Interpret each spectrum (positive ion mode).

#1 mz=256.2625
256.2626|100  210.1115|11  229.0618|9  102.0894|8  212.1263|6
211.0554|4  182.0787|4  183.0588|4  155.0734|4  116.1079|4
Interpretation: Best ion formula, uncertain: C16H34NO+. It comes off at 10.1 min.

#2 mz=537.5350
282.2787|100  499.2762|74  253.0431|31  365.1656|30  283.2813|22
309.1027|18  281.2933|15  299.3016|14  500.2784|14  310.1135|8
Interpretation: [M+H]+ of C34H68N2O2; probably N-[2-(hexadecanoylamino)ethyl]hexadecanamide, CCCCCCCCCCCCCCCC(=O)NCCNC(=O)CCCCCCCCCCCCCCC or a near isomer. Some main peaks are unassigned, so the spectrum may be mixed. It comes off at 11.1 min.

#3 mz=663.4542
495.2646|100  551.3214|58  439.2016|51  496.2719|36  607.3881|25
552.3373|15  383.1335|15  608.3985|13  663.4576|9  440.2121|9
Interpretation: Likely Tris(2,4-di-tert-butylphenyl)phosphate, CC(C)(C)c1ccc(OP(=O)(Oc2ccc(C(C)(C)C)cc2C(C)(C)C)Oc2ccc(C(C)(C)C)cc2C(C)(C)C)c(C(C)(C)C)c1 (C42H63O4P, [M+H]+). Class: Organic phosphoric acids and derivatives. It comes off at 10.2 min.
Peak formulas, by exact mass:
- m/z 439.2016 C26H32O4P+
- m/z 495.2646 C30H40O4P+
- m/z 496.2719 C30H41O4P+•
- m/z 552.3373 C34H49O4P+•
- m/z 607.3881 C38H56O4P+ (loss of C4H8)
- m/z 608.3985 C38H57O4P+•
- m/z 663.4576 C42H64O4P+ (precursor)
Candidates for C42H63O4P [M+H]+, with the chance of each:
- Tris(2,4-di-tert-butylphenyl)phosphate, CC(C)(C)c1ccc(OP(=O)(Oc2ccc(C(C)(C)C)cc2C(C)(C)C)Oc2ccc(C(C)(C)C)cc2C(C)(C)C)c(C(C)(C)C)c1, p=0.82
- not listed, p=0.18

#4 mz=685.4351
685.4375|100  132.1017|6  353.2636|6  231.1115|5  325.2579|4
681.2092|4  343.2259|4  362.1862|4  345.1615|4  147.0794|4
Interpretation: Best ion formula, uncertain: C42H63NaO4P+. This ion alone may not settle the call. It comes off at 10.1 min.

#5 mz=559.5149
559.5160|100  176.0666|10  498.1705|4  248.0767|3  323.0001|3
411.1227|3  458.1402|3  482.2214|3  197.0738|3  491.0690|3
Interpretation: Ion formula C34H68N2NaO2+; adduct and structure open. This ion alone may not settle the call. It comes off at 11.5 min.

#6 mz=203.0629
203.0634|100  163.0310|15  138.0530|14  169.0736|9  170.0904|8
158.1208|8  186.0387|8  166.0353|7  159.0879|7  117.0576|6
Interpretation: Best ion formula, uncertain: C11H11N2S+. A better scan would help confirm this. It comes off at 10.9 min.

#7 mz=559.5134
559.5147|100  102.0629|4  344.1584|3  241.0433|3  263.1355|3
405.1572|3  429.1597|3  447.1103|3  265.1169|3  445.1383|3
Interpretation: Ion formula C34H68N2NaO2+; adduct and structure open. This ion alone may not settle the call. It comes off at 10.3 min.

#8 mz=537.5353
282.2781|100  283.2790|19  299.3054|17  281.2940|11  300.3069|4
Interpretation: [M+H]+ of C34H68N2O2; a weak lead is N-[2-(hexadecanoylamino)ethyl]hexadecanamide, CCCCCCCCCCCCCCCC(=O)NCCNC(=O)CCCCCCCCCCCCCCC or something close to it. Class: Fatty Acyls. It comes off at 10.4 min.
Peak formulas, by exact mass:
- m/z 281.2940 C18H37N2+
- m/z 282.2781 C18H36NO+
- m/z 299.3054 C18H39N2O+
Candidates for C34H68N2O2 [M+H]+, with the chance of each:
- N-[2-(hexadecanoylamino)ethyl]hexadecanamide, CCCCCCCCCCCCCCCC(=O)NCCNC(=O)CCCCCCCCCCCCCCC, p=0.68
- not listed, p=0.32

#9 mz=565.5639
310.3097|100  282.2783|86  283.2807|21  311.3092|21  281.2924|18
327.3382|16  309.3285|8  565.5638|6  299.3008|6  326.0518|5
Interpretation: [M+H]+ of C36H72N2O2; probably N-[2-(hexadecanoylamino)ethyl]octadecanamide, CCCCCCCCCCCCCCCCCC(=O)NCCNC(=O)CCCCCCCCCCCCCCC or a near isomer. Class: Fatty Acyls. A better scan would help confirm this. It comes off at 10.3 min.
Peak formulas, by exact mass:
- m/z 282.2783 C18H36NO+
- m/z 310.3097 C20H40NO+
- m/z 565.5638 C36H73N2O2+ (precursor)
Candidates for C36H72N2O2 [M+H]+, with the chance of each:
- N-[2-(hexadecanoylamino)ethyl]octadecanamide, CCCCCCCCCCCCCCCCCC(=O)NCCNC(=O)CCCCCCCCCCCCCCC, p=0.74
- not listed, p=0.26

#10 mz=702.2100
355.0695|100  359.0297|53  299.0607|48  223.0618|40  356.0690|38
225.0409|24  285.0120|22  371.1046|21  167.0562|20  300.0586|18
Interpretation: Reads as siloxane background ion. It comes off at 10.6 min.

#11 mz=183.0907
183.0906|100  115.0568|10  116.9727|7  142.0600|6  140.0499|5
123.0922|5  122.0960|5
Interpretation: Ion formula C12H11N2+; adduct and structure open. It comes off at 11.5 min.

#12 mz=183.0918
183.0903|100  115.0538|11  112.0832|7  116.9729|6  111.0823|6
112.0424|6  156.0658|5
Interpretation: Ion formula C12H11N2+; adduct and structure open. A better scan would help confirm this. It comes off at 10.9 min.

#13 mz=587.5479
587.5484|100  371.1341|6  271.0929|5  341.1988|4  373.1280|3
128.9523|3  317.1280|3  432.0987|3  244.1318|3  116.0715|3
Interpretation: Best ion formula, uncertain: C36H72N2NaO2+. This ion alone may not settle the call. It comes off at 10.6 min.

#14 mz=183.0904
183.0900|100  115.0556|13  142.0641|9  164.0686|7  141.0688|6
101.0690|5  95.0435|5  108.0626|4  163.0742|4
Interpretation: Ion formula C12H11N2+; adduct and structure open. A better scan would help confirm this. It comes off at 10.4 min.

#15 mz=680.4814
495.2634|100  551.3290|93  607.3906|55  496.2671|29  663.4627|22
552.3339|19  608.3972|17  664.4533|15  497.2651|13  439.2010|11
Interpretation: Likely Tris(2,4-di-tert-butylphenyl)phosphate, CC(C)(C)c1ccc(OP(=O)(Oc2ccc(C(C)(C)C)cc2C(C)(C)C)Oc2ccc(C(C)(C)C)cc2C(C)(C)C)c(C(C)(C)C)c1 (C42H63O4P, [M+NH4]+). Class: Organic phosphoric acids and derivatives. It comes off at 10.2 min.
Peak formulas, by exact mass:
- m/z 439.2010 C26H32O4P+
- m/z 495.2634 C30H40O4P+
- m/z 551.3290 C34H48O4P+
- m/z 607.3906 C38H56O4P+ (loss of C4H11N)
- m/z 608.3972 C38H57O4P+•
Candidates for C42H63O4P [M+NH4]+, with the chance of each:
- Tris(2,4-di-tert-butylphenyl)phosphate, CC(C)(C)c1ccc(OP(=O)(Oc2ccc(C(C)(C)C)cc2C(C)(C)C)Oc2ccc(C(C)(C)C)cc2C(C)(C)C)c(C(C)(C)C)c1, p=0.78
- not listed, p=0.22

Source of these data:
Species: Staphylococcus aureus
Acquired on: maXis
Preparation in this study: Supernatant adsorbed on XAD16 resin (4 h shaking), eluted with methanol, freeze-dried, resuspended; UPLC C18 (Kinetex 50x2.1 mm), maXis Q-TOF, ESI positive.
Sample: method: C18 reversed phase, ESI positive, maXis Q-TOF; treatment: monoculture; strain: JE2; material: culture supernatant XAD16 extract; medium: BHI liquid medium; setting: anaerobic culture
Data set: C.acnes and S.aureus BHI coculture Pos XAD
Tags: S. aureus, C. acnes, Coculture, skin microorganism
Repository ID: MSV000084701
